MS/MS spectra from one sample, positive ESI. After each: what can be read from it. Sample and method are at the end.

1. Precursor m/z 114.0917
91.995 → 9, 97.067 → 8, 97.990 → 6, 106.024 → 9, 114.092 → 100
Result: The ion is C6H12NO+. RT 50 s.

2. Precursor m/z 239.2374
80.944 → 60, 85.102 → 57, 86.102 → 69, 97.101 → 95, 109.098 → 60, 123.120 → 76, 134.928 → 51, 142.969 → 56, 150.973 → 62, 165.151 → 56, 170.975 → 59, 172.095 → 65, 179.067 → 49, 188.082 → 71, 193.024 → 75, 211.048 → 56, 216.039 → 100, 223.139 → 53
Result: Best ion formula, uncertain: C16H31O+. Much of the strong signal is not assigned to this ion. RT 54 s.

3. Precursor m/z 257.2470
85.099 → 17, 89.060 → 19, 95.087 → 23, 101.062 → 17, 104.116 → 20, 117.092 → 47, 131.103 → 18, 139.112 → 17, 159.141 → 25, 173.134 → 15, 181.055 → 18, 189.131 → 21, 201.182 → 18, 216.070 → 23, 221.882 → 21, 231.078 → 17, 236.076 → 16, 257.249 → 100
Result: Ion C16H33O2+, likely [M+H]+ of C16H32O2; structure open. Much of the strong signal is not assigned to this ion. RT 51 s.

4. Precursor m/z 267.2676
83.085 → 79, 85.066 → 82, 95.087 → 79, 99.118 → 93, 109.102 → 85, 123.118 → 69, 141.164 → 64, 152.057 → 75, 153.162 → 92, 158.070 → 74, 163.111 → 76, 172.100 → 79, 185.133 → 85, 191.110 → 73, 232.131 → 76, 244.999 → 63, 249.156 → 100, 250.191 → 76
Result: Best ion formula, uncertain: C18H35O+. This scan alone may not settle the call. Much of the strong signal is not assigned to this ion. RT 54 s.

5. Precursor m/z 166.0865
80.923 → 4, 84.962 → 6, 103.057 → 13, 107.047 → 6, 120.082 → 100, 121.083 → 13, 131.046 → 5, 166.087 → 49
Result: Ion C9H12NO2+, likely [M+H]+ of C9H11NO2; structure open. This scan alone may not settle the call. Confidence 0.92. RT 47 s.
Peak formulas, by exact mass: 120.082 C8H10N+; 166.087 precursor
Structure candidates, most likely first: Cinnamic acid, O=C(O)C=Cc1ccccc1 as [M+NH4]+, p=0.07; Phenylalanine, NC(Cc1ccccc1)C(=O)O as [M+H]+, p=0.03; none of these, p=0.90

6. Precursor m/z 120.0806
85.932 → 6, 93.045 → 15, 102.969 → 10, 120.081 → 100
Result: The ion is C8H10N+. This scan alone may not settle the call. RT 49 s.

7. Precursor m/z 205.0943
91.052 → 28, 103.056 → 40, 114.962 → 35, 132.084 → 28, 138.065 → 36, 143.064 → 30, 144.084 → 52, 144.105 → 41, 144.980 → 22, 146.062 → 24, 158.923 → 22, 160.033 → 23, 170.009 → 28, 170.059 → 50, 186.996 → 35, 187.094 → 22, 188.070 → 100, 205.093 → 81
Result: By mass alone: 138.065 C6H8N3O+. RT 55 s.

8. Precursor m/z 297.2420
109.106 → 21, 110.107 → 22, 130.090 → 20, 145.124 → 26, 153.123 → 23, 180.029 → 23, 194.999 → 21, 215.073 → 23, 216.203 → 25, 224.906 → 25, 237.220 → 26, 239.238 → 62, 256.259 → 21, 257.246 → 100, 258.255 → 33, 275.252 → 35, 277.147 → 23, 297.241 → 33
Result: Best ion formula, uncertain: C18H33O3+. Much of the strong signal is not assigned to this ion. RT 61 s.

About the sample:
Organism: Homo sapiens
Mass spectrometer: maXis
Preparation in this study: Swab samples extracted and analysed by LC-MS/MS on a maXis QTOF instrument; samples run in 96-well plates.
Material: skin of right hand
Project: Amazon skin and environmental samples
